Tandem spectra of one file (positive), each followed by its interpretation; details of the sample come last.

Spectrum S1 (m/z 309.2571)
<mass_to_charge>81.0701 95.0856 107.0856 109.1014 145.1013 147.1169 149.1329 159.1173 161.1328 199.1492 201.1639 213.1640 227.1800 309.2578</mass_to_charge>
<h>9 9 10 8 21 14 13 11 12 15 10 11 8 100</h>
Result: Ion formula C23H33+; adduct and structure open. A better scan would help confirm this. tR 5.2 min.
Peak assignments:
- 309.2578 = C23H33+ precursor
- 227.1800 = C17H23+ (C6H10 lost)
- 213.1640 = C16H21+ (C7H12 lost)
- 201.1639 = C15H21+
- 199.1492 = C15H19+
- 161.1328 = C12H17+
- 159.1173 = C12H15+
- 149.1329 = C11H17+
- 147.1169 = C11H15+
- 145.1013 = C11H13+
- 109.1014 = C8H13+
- 107.0856 = C8H11+
- 95.0856 = C7H11+
- 81.0701 = C6H9+

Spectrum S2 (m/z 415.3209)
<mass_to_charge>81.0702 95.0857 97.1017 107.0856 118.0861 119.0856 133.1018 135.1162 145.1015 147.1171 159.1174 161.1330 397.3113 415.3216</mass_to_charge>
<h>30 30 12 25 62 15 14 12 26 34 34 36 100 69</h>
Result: Ion formula C27H43O3+; adduct and structure open. A better scan would help confirm this. tR 5.1 min.
Peak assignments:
- 415.3216 = C27H43O3+ precursor
- 397.3113 = C27H41O2+ (H2O lost)
- 161.1330 = C12H17+
- 159.1174 = C12H15+
- 147.1171 = C11H15+
- 145.1015 = C11H13+
- 135.1162 = C10H15+
- 133.1018 = C10H13+
- 119.0856 = C9H11+
- 107.0856 = C8H11+
- 97.1017 = C7H13+
- 95.0857 = C7H11+
- 81.0702 = C6H9+

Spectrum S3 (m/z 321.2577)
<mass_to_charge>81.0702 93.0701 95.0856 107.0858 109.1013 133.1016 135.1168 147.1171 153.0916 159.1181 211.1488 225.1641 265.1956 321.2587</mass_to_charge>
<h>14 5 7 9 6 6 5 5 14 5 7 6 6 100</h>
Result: Best ion formula, uncertain: C24H33+. A better scan would help confirm this. tR 5.2 min.
Peak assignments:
- 321.2587 = C24H33+ precursor
- 265.1956 = C20H25+ (C4H8 lost)
- 225.1641 = C17H21+ (C7H12 lost)
- 211.1488 = C16H19+
- 147.1171 = C11H15+
- 135.1168 = C10H15+
- 133.1016 = C10H13+
- 109.1013 = C8H13+
- 107.0858 = C8H11+
- 95.0856 = C7H11+
- 93.0701 = C7H9+
- 81.0702 = C6H9+
Ranked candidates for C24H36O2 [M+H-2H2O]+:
- 0.26 CC12CCC(O)CC1=CC(O)C1C2CCC2(C)C(C3=CCCC3)CCC12
- 0.05 CC#CC(C)(O)C1CCC2C3CC=C4CC(O)CCC4(C)C3CCC21C
- 0.05 CC12CCC(C3=CCCC3)CC1=CC(O)C1C2CCC2(C)C(O)CCC12
- 0.03 C=CCC1(O)CC2C3CC=C4CC(O)CCC4(C)C3CCC2(C)C1=CC
- 0.61 other

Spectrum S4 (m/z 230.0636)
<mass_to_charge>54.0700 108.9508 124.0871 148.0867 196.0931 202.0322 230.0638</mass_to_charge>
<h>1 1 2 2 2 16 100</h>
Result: Ion formula C13H12NOS+; adduct and structure open. A better scan would help confirm this. tR 5.2 min.
Peak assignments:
- 230.0638 = C13H12NOS+ precursor
- 202.0322 = C11H8NOS+ (C2H4 lost)
Ranked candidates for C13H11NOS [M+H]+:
- 0.12 CCN1C(=O)c2cccc3c(S)ccc1c23 (in silico)
- 0.88 other

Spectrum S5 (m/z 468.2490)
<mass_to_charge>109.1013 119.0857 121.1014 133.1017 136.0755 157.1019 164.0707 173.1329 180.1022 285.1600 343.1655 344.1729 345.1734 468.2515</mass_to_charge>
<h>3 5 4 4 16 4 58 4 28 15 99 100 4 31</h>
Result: Ranked ion formulas (unconfirmed): C26H34N3O5+ (score 0.65, explains 98%). The first would be C26H33N3O5 as [M+H]+. Under C26H34N3O5+: fragment formulas: 343.1655 C19H23N2O4+, 285.1600 C17H21N2O2+, 180.1022 C10H14NO2+, 173.1329 C13H17+, 164.0707 C9H10NO2+, 136.0755 C8H10NO+, 119.0857 C9H11+. tR 5.1 min.

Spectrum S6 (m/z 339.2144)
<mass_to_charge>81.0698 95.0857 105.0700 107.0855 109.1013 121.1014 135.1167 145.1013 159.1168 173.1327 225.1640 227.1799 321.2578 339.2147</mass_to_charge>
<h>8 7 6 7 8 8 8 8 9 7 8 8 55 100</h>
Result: Small ions: 173.1327 C13H17+, 159.1168 C12H15+, 145.1013 C11H13+, 135.1167 C10H15+, 121.1014 C9H13+, 109.1013 C8H13+, 107.0855 C8H11+, 105.0700 C8H9+, 95.0857 C7H11+, 81.0698 C6H9+. tR 5.2 min.

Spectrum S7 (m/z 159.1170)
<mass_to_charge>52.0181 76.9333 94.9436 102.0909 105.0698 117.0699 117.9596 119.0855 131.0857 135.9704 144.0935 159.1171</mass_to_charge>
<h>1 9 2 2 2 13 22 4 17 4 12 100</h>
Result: Likely formula C12H16O ([M+H-H2O]+, ion C12H15+). A better scan would help confirm this. tR 5.3 min.
Peak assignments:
- 159.1171 = C12H15+ precursor
- 144.0935 = C11H12+•
- 131.0857 = C10H11+ (C2H4 lost)
- 119.0855 = C9H11+ (C3H4 lost)
- 117.0699 = C9H9+ (C3H6 lost)
- 105.0698 = C8H9+ (C4H6 lost)
Ranked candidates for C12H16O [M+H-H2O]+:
- 0.08 1,6-dimethyl-3,4-dihydro-2H-naphthalen-1-ol, Cc1ccc2c(c1)CCCC2(C)O
- 0.08 4,6-dimethyl-1,2,3,4-tetrahydronaphthalen-1-ol, Cc1ccc2c(c1)C(C)CCC2O
- 0.04 2,2,4-trimethyl-1,3-dihydroinden-1-ol, Cc1cccc2c1CC(C)(C)C2O
- 0.03 2,2,6-trimethyl-1,3-dihydroinden-1-ol, Cc1ccc2c(c1)C(O)C(C)(C)C2
- 0.77 other

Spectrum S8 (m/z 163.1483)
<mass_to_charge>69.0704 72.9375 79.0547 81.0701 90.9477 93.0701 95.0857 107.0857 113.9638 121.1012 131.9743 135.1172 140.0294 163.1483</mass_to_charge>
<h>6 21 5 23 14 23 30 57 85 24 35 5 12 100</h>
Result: Ion formula C12H19+; adduct and structure open. tR 5.3 min.

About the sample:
Species: Mus musculus
Mass spectrometer: Q Exactive
Treatment: vehicle (borate-buffered saline)
Latitude and longitude as deposited: 40.10 N, 107.25 W
Material: feces
Time: day -1
Strain: C57BL/6N
Setting: normal light:dark cycle
Social defeat: SHC
Method: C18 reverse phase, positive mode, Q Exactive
Study: ONR Primary - Stool
Keywords: GNPS, stool, sleep, metabolomics
MassIVE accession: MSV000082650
